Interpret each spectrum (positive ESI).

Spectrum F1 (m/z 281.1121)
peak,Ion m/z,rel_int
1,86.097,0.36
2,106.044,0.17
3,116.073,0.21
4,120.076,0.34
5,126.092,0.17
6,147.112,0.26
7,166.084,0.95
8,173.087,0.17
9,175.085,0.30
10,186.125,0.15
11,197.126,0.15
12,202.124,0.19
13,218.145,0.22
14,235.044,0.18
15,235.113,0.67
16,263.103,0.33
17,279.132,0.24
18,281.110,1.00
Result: Ion formula probably C13H17N2O5+. Retention time: 1.3 min.

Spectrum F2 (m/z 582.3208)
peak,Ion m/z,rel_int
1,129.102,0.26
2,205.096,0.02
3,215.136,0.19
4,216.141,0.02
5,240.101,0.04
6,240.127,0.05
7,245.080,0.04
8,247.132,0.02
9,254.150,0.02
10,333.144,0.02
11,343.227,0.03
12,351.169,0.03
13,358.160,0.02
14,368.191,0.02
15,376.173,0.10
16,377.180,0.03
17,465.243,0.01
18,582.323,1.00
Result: Likely formula C26H43N7O8 ([M+H]+, ion C26H44N7O8+). Estimated probability 0.83. Retention time: 1.0 min.
Candidates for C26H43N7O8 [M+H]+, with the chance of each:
- CC(C)C(NC(=O)C1CCCN1C(=O)C(CCCCN)NC(=O)C(CCC(N)=O)NC(=O)C1CCC(=O)N1)C(=O)O (in silico) 15%
- none of these 85%
Fragment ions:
- 129.102 C6H13N2O+
- 205.096 C11H13N2O2+
- 240.127 C6H18N5O5+
- 254.150 C12H20N3O3+
- 333.144 C17H21N2O5+
- 351.169 C16H23N4O5+
- 358.160 C15H24N3O7+
- 582.323 C26H44N7O8+ (precursor)

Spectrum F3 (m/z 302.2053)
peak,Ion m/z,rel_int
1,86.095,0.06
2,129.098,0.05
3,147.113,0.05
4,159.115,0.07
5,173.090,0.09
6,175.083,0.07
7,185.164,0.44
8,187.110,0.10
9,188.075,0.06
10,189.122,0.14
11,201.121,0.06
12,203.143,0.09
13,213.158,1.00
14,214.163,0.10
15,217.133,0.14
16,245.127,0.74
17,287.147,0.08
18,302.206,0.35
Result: Ion formula probably C14H28N3O4+. Estimated probability 0.68. Retention time: 1.0 min.
Fragment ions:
- 86.095 C5H12N+
- 147.113 C6H15N2O2+
- 159.115 C12H15+
- 173.090 C7H13N2O3+
- 185.164 C10H21N2O+
- 189.122 C8H17N2O3+
- 201.121 C9H17N2O3+
- 213.158 C11H21N2O2+ (C3H7NO2 lost)
- 217.133 C13H17N2O+ (CH11NO3 lost)

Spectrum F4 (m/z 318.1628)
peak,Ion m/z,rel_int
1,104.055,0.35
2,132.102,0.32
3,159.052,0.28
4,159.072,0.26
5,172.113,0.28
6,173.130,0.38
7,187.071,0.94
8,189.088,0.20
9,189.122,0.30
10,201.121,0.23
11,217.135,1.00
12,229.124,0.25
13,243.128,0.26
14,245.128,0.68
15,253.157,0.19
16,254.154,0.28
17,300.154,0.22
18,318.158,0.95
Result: Neutral losses: H2O to 300.154, C5H7NO3 to 189.122. No confident formula. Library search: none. Retention time: 1.1 min.

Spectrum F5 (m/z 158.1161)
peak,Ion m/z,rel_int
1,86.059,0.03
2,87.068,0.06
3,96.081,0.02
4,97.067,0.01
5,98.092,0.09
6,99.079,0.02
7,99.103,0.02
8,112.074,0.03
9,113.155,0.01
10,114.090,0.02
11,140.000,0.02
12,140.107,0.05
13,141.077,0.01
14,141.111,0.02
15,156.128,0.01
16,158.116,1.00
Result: Likely formula C8H15NO2 ([M+H]+, ion C8H16NO2+). Estimated probability 0.82. Retention time: 1.2 min.
Fragment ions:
- 86.059 C4H8NO+ (C4H8O lost)
- 96.081 C6H10N+ (C2H6O2 lost)
- 99.079 C6H11O+ (C2H5NO lost)
- 114.090 C6H12NO+ (C2H4O lost)
- 140.107 C8H14NO+ (H2O lost)
- 158.116 C8H16NO2+ (precursor)

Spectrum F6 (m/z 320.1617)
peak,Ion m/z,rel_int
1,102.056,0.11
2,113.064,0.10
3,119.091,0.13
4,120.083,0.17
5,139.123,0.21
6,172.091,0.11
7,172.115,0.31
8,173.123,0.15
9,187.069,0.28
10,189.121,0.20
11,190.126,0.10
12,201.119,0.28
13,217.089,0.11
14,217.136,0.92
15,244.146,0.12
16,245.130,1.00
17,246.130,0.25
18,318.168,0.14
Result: Ion formula probably C13H26N3O4S+. A better scan would help confirm this. Estimated probability 0.66. Retention time: 1.2 min.
Candidates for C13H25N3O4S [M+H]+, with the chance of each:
- Met-Leu-Gly, CSCCC(N)C(=O)NC(CC(C)C)C(=O)NCC(=O)O 7%
- Met-Ile-Gly, CCC(C)C(NC(=O)C(N)CCSC)C(=O)NCC(=O)O 7%
- none of these 86%
Fragment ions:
- 102.056 C4H8NO2+
- 120.083 C5H14NS+
- 139.123 C8H15N2+
- 172.115 C9H18NS+
- 217.089 C10H17O3S+
- 217.136 C10H21N2OS+
- 244.146 C11H22N3OS+ (C2H4O3 lost)
- 245.130 C11H21N2O2S+ (C2H5NO2 lost)

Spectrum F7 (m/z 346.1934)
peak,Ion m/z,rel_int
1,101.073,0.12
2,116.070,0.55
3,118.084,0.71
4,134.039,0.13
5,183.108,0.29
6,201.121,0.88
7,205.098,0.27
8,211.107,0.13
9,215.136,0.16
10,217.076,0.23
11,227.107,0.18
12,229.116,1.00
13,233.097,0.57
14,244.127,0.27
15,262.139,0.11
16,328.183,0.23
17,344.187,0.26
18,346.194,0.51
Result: Likely formula C15H27N3O6 ([M+H]+, ion C15H28N3O6+). A better scan would help confirm this. Estimated probability 0.76. Retention time: 1.2 min.
Candidates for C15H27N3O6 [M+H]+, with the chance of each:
- Glu-Val-Val, CC(C)C(NC(=O)C(NC(=O)C(N)CCC(=O)O)C(C)C)C(=O)O 26%
- none of these 74%
Fragment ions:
- 116.070 C5H10NO2+
- 118.084 C5H12NO2+
- 201.121 C9H17N2O3+
- 211.107 C10H15N2O3+
- 229.116 C10H17N2O4+
- 244.127 C10H18N3O4+
- 262.139 C10H20N3O5+ (C5H8O lost)
- 328.183 C15H26N3O5+ (H2O lost)
- 346.194 C15H28N3O6+ (precursor)

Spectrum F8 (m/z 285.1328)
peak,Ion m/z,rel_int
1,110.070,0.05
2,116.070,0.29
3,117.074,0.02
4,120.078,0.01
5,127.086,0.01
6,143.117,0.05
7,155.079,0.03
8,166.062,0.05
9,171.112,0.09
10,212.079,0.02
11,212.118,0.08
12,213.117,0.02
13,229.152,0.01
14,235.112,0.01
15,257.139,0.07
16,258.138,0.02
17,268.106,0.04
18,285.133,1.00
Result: [M+H]+ of C15H16N4O2; a weak lead is CYCLO(-HIS-PHE), O=C1NC(Cc2cnc[nH]2)C(=O)NC1Cc1ccccc1 or something close to it. Estimated probability 0.59. Retention time: 1.0 min.
Candidates, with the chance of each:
- CYCLO(-HIS-PHE), O=C1NC(Cc2cnc[nH]2)C(=O)NC1Cc1ccccc1 as [M+H]+ 59%
- Phe-his, NC(Cc1ccccc1)C(=O)NC(Cc1cnc[nH]1)C(=O)O as [M+H-H2O]+ 3%
- none of these 38%
Fragment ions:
- 110.070 C5H8N3+
- 116.070 C5H10NO2+
- 120.078 C3H10N3O2+
- 127.086 C6H11N2O+
- 166.062 C7H8N3O2+
- 212.118 C13H14N3+ (C2H3NO2 lost)
- 257.139 C14H17N4O+ (CO lost)
- 268.106 C15H14N3O2+ (NH3 lost)
- 285.133 C15H17N4O2+ (precursor)

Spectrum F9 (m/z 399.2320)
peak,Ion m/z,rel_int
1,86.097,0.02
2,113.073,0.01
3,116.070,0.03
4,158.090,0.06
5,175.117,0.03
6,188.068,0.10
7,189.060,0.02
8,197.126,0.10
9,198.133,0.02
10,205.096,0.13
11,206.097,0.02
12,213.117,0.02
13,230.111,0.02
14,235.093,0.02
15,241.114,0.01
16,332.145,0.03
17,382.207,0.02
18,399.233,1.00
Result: Ion formula probably C17H31N6O5+. Estimated probability 0.61. Retention time: 1.1 min.
Candidates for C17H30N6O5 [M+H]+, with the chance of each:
- CC(C)CC(NC(=O)C1CCC(=O)N1)C(=O)NC(CCCN=C(N)N)C(=O)O 18%
- Pyroglutamylisoleucylarginine, CCC(C)C(NC(=O)C1CCC(=O)N1)C(=O)NC(CCCN=C(N)N)C(=O)O 4%
- none of these 78%
Fragment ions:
- 86.097 C5H12N+
- 116.070 C5H10NO2+
- 175.117 C6H15N4O2+
- 189.060 C5H9N4O4+
- 197.126 C5H17N4O4+
- 198.133 C8H16N5O+
- 205.096 C11H13N2O2+
- 213.117 C5H17N4O5+
- 230.111 C9H16N3O4+
- 235.093 C13H15O4+
- 382.207 C17H28N5O5+ (NH3 lost)
- 399.233 C17H31N6O5+ (precursor)

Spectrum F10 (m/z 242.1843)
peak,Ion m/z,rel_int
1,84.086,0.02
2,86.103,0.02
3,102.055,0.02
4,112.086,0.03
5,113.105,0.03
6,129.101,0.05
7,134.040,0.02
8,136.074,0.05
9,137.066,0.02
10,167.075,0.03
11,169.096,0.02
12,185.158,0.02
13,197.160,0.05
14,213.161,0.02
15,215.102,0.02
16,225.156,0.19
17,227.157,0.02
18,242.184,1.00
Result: Composition C12H24N3O2+; not identified further. A better scan would help confirm this. Retention time: 1.0 min.

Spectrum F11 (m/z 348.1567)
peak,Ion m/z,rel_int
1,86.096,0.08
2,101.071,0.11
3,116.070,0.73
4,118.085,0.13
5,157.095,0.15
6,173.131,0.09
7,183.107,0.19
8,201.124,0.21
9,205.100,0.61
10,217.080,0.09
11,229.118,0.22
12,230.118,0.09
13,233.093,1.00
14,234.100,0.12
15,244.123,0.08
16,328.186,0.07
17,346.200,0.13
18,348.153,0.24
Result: Ion formula probably C14H26N3O5S+. Estimated probability 0.59. Retention time: 1.1 min.
Candidates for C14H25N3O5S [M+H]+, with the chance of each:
- Thr-Met-Pro, CSCCC(NC(=O)C(N)C(C)O)C(=O)N1CCCC1C(=O)O 14%
- none of these 86%
Fragment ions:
- 86.096 C5H12N+
- 101.071 C4H9N2O+
- 116.070 C5H10NO2+
- 118.085 C5H12NO2+
- 173.131 C13H17+
- 201.124 C9H17N2O3+
- 205.100 C8H17N2O2S+
- 229.118 C10H17N2O4+

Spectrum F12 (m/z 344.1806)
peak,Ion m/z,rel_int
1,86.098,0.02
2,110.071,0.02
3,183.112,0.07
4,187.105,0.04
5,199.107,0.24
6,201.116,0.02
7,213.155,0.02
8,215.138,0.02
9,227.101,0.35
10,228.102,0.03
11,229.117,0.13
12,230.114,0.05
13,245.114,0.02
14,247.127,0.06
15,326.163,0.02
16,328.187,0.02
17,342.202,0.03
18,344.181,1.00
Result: [M+H]+ of C15H25N3O6; a weak lead is Pro-Glu-Val, CC(C)C(NC(=O)C(CCC(=O)O)NC(=O)C1CCCN1)C(=O)O or something close to it. Class: Carboxylic acids and derivatives. Estimated probability 0.61. Retention time: 0.8 min.
Candidates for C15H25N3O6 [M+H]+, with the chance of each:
- Pro-Glu-Val, CC(C)C(NC(=O)C(CCC(=O)O)NC(=O)C1CCCN1)C(=O)O 61%
- none of these 39%
Fragment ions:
- 110.071 C5H8N3+
- 183.112 C9H15N2O2+
- 187.105 C8H15N2O3+
- 199.107 C9H15N2O3+
- 215.138 C10H19N2O3+
- 227.101 C10H15N2O4+
- 228.102 C14H14NO2+
- 229.117 C10H17N2O4+
- 230.114 C9H16N3O4+
- 245.114 C10H17N2O5+ (C5H9NO lost)
- 247.127 C10H19N2O5+ (C5H7NO lost)
- 344.181 C15H26N3O6+ (precursor)

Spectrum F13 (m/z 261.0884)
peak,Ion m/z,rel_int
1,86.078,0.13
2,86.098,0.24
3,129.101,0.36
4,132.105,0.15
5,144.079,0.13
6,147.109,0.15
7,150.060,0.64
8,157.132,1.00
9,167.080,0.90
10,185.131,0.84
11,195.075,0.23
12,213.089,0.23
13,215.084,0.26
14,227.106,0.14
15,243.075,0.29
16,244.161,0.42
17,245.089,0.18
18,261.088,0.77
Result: [M+H]+ of C10H16N2O4S; a weak lead is PyroGlu-Met, CSCCC(NC(=O)C1CCC(=O)N1)C(=O)O or something close to it. A better scan would help confirm this. Estimated probability 0.63. Retention time: 1.2 min.
Candidates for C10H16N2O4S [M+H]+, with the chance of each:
- PyroGlu-Met, CSCCC(NC(=O)C1CCC(=O)N1)C(=O)O 27%
- none of these 73%
Fragment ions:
- 86.098 C5H12N+
- 129.101 C6H13N2O+
- 157.132 C8H17N2O+
- 167.080 C8H11N2O2+ (C2H6O2S lost)
- 195.075 C9H11N2O3+ (CH6OS lost)
- 215.084 C9H15N2O2S+ (CH2O2 lost)
- 261.088 C10H17N2O4S+ (precursor)

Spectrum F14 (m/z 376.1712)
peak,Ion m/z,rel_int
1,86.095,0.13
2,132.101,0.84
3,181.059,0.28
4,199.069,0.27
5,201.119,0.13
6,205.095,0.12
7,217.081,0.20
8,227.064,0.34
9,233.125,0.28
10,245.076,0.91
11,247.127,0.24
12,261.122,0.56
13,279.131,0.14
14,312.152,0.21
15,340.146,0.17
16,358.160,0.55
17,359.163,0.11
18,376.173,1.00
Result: Likely formula C15H25N3O8 ([M+H]+, ion C15H26N3O8+). A better scan would help confirm this. Estimated probability 0.82. Retention time: 1.1 min.
Fragment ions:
- 86.095 C5H12N+
- 132.101 C6H14NO2+
- 181.059 C8H9N2O3+
- 199.069 C8H11N2O4+
- 205.095 C11H13N2O2+
- 217.081 C8H13N2O5+
- 245.076 C9H13N2O6+
- 247.127 C10H19N2O5+
- 261.122 C14H17N2O3+
- 340.146 C15H22N3O6+ (2 H2O lost)
- 358.160 C15H24N3O7+ (H2O lost)
- 376.173 C15H26N3O8+ (precursor)

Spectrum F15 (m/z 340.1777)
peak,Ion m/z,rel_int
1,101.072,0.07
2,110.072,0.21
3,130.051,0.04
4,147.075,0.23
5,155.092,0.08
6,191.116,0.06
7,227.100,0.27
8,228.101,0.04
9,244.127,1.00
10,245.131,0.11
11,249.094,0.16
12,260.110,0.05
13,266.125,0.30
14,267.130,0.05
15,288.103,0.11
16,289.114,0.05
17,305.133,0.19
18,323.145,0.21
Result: Low-mass fragments fit 147.075 C5H11N2O3+, 101.072 C4H9N2O+. No confident formula. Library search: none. Retention time: 1.0 min.

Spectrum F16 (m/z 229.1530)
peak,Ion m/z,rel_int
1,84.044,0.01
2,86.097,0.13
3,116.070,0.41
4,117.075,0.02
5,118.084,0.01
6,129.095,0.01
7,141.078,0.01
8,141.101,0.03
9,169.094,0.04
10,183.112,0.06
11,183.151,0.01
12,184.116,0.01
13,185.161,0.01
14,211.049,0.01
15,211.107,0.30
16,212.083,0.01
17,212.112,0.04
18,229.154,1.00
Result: Ion formula probably C11H21N2O3+. Class: Carboxylic acids and derivatives. Possibly formed in the source. Estimated probability 0.69. Retention time: 1.0 min.
Fragment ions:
- 86.097 C5H12N+
- 116.070 C5H10NO2+
- 141.101 C7H13N2O+ (C4H8O2 lost)
- 183.112 C9H15N2O2+ (C2H6O lost)
- 229.154 C11H21N2O3+ (precursor)

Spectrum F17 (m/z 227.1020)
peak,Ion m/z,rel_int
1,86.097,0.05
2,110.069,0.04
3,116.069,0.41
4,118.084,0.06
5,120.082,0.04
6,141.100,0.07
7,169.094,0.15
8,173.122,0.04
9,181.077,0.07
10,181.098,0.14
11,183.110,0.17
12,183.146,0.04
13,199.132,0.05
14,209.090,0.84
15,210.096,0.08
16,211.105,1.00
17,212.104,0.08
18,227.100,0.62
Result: Ion formula probably C10H15N2O4+. Estimated probability 0.66. Retention time: 0.9 min.
Candidates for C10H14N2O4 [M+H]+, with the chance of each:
- Cyclo(Pro-Glu), O=C(O)CCC1NC(=O)C2CCCN2C1=O 35%
- none of these 65%
Fragment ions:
- 86.097 C5H12N+
- 116.069 C5H10NO2+
- 118.084 C5H12NO2+
- 181.098 C9H13N2O2+ (CH2O2 lost)
- 209.090 C10H13N2O3+ (H2O lost)
- 227.100 C10H15N2O4+ (precursor)

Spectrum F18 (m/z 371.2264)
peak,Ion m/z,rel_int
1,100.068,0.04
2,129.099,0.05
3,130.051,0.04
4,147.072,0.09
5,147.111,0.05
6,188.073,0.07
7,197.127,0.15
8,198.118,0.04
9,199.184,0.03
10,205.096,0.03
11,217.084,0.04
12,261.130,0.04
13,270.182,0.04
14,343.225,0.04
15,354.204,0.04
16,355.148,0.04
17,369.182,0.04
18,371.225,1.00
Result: Ion formula probably C17H31N4O5+. A better scan would help confirm this. Estimated probability 0.76. Retention time: 1.0 min.
Fragment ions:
- 130.051 C5H8NO3+
- 147.111 C6H15N2O2+
- 197.127 C10H17N2O2+
- 217.084 C8H13N2O5+
- 270.182 C13H24N3O3+
- 354.204 C17H28N3O5+ (NH3 lost)
- 371.225 C17H31N4O5+ (precursor)

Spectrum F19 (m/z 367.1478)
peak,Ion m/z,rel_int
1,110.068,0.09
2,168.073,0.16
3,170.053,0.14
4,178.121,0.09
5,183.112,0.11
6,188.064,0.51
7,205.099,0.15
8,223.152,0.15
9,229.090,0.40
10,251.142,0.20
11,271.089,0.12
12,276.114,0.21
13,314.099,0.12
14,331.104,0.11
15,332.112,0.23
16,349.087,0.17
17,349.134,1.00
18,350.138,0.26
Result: Composition C17H23N2O7+; not identified further. A better scan would help confirm this. Retention time: 1.2 min.

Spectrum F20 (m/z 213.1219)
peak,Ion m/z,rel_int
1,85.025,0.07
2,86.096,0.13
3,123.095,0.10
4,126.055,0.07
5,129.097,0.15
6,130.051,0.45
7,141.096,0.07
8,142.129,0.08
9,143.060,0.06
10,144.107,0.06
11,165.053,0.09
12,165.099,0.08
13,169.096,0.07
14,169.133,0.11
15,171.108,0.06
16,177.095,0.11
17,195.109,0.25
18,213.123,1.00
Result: Composition C10H17N2O3+; not identified further. A better scan would help confirm this. Retention time: 1.2 min.

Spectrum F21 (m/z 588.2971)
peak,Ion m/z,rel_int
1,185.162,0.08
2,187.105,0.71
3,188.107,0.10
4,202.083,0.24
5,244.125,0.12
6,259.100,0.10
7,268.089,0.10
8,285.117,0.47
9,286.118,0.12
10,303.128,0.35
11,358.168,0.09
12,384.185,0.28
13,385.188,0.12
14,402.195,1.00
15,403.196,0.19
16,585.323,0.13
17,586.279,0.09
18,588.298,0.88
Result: Ion formula probably C24H42N7O10+. Class: Carboxylic acids and derivatives. Estimated probability 0.78. Retention time: 1.3 min.
Fragment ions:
- 244.125 C5H18N5O6+
- 588.298 C24H42N7O10+ (precursor)

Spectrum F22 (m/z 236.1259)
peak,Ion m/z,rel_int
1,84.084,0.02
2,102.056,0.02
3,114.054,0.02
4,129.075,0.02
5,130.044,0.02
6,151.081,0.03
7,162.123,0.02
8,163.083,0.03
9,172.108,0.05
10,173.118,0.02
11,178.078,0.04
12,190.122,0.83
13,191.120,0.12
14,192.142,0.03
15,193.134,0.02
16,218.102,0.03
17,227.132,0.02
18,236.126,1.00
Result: Ion formula probably C13H18NO3+. Estimated probability 0.60. Retention time: 1.2 min.
Fragment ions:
- 190.122 C12H16NO+ (CH2O2 lost)
- 236.126 C13H18NO3+ (precursor)

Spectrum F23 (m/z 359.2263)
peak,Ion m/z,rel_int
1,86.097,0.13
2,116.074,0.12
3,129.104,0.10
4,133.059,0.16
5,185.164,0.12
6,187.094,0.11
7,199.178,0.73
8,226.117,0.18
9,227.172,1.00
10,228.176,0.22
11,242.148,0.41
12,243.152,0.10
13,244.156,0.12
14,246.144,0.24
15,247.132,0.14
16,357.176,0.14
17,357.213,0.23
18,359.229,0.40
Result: Low-mass fragments fit 129.104 C6H13N2O+, 86.097 C5H12N+. No confident formula. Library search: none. Retention time: 1.2 min.

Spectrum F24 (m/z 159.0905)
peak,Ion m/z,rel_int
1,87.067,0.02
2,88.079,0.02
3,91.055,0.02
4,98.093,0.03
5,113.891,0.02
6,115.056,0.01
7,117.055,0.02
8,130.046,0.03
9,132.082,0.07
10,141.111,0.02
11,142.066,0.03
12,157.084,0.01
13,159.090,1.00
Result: Likely formula C10H10N2 ([M+H]+, ion C10H11N2+). Retention time: 1.1 min.

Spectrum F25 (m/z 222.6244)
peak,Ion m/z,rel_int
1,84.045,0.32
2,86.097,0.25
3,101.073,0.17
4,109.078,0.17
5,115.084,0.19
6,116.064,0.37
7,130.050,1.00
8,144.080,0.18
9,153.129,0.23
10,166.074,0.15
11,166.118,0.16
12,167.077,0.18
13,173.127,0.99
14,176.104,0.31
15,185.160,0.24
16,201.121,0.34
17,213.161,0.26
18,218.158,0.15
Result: No confident formula. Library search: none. Retention time: 1.2 min.

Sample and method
Source: Staphylococcus gallinarum
Mass spectrometer: maXis
Run details: medium: Tryptic Soy Broth; extract: methanol; setting: healthy human skin isolate; material: bacterial culture supernatant extract
Data set: Staphylococcus healthy skin isolates
